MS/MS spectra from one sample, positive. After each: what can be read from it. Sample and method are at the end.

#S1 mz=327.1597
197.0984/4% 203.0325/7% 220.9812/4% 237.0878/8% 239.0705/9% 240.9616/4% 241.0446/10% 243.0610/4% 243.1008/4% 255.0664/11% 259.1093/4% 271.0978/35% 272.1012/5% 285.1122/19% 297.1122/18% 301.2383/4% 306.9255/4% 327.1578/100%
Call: Ion C20H23O4+, likely [M+H]+ of C20H22O4; structure open. (p = 0.73). RT = 478 s

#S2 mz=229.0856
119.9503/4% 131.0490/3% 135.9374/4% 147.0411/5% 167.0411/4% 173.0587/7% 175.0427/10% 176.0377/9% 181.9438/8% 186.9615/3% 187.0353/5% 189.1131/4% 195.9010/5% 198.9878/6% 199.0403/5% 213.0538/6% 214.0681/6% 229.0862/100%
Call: Tentative composition C14H13O3+. RT = 460 s

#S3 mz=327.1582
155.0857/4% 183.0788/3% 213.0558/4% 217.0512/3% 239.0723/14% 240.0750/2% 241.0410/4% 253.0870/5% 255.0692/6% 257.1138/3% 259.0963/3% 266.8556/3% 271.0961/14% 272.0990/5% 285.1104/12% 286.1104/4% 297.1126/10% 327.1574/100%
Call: Ion C20H23O4+, likely [M+H]+ of C20H22O4; structure open. RT = 479 s

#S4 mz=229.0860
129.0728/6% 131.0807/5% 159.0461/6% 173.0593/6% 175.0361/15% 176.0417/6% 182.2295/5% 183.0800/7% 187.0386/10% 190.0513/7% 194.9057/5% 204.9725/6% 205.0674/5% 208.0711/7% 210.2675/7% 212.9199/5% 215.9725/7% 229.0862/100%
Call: The ion is C14H13O3+. A better scan would help confirm this. RT = 463 s

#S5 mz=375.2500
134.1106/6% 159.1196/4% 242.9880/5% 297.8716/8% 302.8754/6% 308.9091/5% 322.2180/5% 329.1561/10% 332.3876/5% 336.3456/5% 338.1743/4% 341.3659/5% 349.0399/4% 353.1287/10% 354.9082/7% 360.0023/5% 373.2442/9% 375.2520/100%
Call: Tentative composition C21H36NaO4+. This ion alone may not settle the call. RT = 489 s

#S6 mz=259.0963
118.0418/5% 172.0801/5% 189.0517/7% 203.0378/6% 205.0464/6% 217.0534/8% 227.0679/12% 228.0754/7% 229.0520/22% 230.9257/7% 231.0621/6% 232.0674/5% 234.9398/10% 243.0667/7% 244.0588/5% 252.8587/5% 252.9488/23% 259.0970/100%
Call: Tentative composition C15H15O4+. RT = 476 s

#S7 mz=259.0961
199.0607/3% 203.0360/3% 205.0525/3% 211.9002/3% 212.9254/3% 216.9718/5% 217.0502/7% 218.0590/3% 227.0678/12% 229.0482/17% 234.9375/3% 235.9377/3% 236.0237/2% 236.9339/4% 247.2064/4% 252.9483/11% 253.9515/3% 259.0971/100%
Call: Ion C15H15O4+, likely [M+H]+ of C15H14O4; structure open. RT = 475 s

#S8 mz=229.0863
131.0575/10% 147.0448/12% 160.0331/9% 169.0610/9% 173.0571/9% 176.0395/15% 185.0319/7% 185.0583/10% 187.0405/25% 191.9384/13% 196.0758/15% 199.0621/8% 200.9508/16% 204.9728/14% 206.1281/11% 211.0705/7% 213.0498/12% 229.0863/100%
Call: Tentative composition C14H13O3+. RT = 501 s

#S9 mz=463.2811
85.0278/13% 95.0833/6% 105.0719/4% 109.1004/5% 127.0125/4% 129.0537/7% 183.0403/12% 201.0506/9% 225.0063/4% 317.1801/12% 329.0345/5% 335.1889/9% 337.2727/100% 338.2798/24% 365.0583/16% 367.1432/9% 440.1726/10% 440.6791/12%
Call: Fragments: 337.2727 C21H37O3+, 201.0506 C5H14O6P+, 183.0403 C5H12O5P+, 129.0537 C6H9O3+, 109.1004 C8H13+, 85.0278 C4H5O2+. Likely CCCCCC=CCC=CCCCCCCCC(=O)OCC(O)COP(=O)(O)OCC or a close isomer (C23H43O7P, [M+H]+). Likely class: Glycerophospholipids. (p = 0.72). RT = 483 s.
Ranked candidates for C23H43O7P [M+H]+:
- CCCCCC=CCC=CCCCCCCCC(=O)OCC(O)COP(=O)(O)OCC (0.72)
- none of these (0.28)

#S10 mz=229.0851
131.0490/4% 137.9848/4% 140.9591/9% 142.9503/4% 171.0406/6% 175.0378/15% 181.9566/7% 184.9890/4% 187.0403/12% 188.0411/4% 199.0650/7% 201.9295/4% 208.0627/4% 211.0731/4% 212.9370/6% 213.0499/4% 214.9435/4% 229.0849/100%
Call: Fragments: 211.0731 C14H11O2+, 175.0378 C10H7O3+, 131.0490 C9H7O+. Tentative composition C14H13O3+. RT = 502 s

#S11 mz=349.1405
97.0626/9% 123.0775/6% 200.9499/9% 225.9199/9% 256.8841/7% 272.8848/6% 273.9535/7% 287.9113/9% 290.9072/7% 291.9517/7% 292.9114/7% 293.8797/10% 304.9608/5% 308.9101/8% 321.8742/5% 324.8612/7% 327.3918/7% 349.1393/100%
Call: The ion is C20H22NaO4+. This ion alone may not settle the call. RT = 480 s

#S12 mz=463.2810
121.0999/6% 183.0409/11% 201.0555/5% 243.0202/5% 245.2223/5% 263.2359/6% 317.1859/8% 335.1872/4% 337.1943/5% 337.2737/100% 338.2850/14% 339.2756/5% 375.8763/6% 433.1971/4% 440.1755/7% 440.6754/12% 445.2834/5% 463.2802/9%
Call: Main product ions: 337.2737 C21H37O3+, 317.1859 C16H30O4P+, 263.2359 C18H31O+, 201.0555 C12H9O3+, 183.0409 C5H12O5P+, 121.0999 C9H13+. Likely CCCCCC=CCC=CCCCCCCCC(=O)OCC(O)COP(=O)(O)OCC or a close isomer (C23H43O7P, [M+H]+). (p = 0.72). RT = 481 s.
Ranked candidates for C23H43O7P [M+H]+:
- CCCCCC=CCC=CCCCCCCCC(=O)OCC(O)COP(=O)(O)OCC (0.72)
- none of these (0.28)

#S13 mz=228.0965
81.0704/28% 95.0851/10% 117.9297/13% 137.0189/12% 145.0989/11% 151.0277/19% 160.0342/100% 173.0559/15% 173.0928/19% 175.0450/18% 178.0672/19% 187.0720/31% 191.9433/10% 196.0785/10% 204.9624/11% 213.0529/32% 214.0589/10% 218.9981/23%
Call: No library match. No formula scored well. Precursor loses C5H8 to 160.0342. RT = 495 s

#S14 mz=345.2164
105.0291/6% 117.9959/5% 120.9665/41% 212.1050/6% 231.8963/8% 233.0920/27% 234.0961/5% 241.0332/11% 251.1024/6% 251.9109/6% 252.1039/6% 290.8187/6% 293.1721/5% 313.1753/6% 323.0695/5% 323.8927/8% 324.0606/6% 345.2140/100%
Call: Tentative composition C16H35NaO4P+. RT = 466 s

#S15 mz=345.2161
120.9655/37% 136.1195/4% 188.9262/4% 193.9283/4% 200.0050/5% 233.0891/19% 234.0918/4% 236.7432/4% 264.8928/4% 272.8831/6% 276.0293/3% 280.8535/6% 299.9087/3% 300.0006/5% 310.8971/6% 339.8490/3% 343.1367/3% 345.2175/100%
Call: Tentative composition C16H35NaO4P+. RT = 467 s

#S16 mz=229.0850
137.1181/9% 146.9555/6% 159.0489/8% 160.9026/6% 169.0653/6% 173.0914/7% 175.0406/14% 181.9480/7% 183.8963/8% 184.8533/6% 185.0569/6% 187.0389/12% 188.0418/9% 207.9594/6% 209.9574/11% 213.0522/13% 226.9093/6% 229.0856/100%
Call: Tentative composition C14H13O3+. RT = 500 s

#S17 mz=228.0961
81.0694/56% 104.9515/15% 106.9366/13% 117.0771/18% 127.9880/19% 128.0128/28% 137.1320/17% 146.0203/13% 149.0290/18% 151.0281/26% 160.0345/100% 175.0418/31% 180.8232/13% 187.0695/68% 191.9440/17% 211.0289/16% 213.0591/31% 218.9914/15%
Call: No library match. Tentative formulas, best first: C9H14N3O4+ (40% of fragment height). Precursor loses C5H8 to 160.0345. RT = 497 s

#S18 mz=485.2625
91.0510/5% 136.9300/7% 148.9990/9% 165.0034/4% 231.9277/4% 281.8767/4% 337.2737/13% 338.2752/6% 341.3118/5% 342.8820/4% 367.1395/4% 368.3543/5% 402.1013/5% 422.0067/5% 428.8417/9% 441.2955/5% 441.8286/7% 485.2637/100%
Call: Tentative composition C23H43NaO7P+. A better scan would help confirm this. RT = 485 s

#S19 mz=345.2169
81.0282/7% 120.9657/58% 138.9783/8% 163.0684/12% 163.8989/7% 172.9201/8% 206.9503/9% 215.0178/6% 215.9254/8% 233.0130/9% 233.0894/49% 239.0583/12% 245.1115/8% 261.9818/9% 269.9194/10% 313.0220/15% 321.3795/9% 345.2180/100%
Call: Tentative composition C16H35NaO4P+. RT = 464 s

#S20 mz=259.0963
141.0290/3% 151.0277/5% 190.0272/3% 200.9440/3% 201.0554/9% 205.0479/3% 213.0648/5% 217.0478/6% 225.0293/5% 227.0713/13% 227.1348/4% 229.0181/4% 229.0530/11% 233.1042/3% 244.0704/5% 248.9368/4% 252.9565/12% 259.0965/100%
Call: The ion is C15H15O4+. RT = 474 s

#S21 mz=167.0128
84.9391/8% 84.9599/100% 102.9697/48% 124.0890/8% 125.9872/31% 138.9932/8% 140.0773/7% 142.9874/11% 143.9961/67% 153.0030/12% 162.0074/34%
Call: Reads as inorganic or metal-containing ion. (p = 0.80). RT = 488 s

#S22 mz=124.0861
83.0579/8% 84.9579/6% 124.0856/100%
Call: Tentative composition C6H10N3+. A better scan would help confirm this. RT = 477 s

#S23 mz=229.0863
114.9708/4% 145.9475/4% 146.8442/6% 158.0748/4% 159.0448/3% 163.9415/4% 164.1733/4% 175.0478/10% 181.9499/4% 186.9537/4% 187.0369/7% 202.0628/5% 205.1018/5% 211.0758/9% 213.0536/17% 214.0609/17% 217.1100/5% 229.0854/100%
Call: Ion C14H13O3+, likely [M+H]+ of C14H12O3; structure open. RT = 461 s

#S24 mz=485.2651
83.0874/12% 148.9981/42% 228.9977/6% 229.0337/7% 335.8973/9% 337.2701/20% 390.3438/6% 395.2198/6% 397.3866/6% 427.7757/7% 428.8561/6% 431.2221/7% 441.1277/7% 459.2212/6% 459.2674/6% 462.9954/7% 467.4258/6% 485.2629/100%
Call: Tentative composition C23H43NaO7P+. A better scan would help confirm this. RT = 482 s

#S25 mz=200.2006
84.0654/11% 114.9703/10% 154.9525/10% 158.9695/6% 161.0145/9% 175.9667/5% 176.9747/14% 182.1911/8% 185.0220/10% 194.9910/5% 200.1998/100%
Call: Tentative composition C12H26NO+. RT = 500 s

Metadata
Sample origin: Citrus sinensis
MS platform: maXis 4G
Preparation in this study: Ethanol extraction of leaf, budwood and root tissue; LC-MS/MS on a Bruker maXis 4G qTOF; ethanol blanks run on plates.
Health: Sick
Setting: orchard grove
Strain: Ruby Red scion
Disease rating: 4
Material: Budwood
Genotype: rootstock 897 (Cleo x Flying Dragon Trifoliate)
Extract: ethanol
Study: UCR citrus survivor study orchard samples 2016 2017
